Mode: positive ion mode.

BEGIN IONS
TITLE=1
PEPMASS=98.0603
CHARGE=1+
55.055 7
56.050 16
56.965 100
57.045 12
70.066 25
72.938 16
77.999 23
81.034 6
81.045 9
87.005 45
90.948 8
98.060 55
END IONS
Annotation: Best ion formula, uncertain: C5H8NO+. This scan alone may not settle the call. Some main peaks are unassigned, so the spectrum may be mixed. It comes off at 295 s.

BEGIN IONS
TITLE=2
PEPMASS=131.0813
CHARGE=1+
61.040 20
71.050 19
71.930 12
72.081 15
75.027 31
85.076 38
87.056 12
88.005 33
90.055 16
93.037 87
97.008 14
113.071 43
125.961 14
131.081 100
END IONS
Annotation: C5H11N2O2+; most likely C5H10N2O2 as [M+H]+. No structure assigned. It comes off at 295 s.

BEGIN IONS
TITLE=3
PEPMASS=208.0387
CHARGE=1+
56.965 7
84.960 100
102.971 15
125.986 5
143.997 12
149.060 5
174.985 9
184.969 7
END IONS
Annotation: Likely inorganic or metal-containing ion. It comes off at 295 s.

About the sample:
Organism or sample type: Arabidopsis thaliana
Acquired on: Q Exactive
Study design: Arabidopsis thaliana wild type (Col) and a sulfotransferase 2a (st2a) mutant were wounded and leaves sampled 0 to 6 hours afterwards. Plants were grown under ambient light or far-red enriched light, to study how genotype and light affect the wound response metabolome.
Setting: far-red enriched light
Treatment: wounding
Genotype: sulfotransferase 2a mutant
Material: leaves
Extract: methanol-water (1:1)
Time: 6 h after wounding
Method: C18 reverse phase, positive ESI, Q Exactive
Study: Athaliana WT mutant 0-6h positive mode
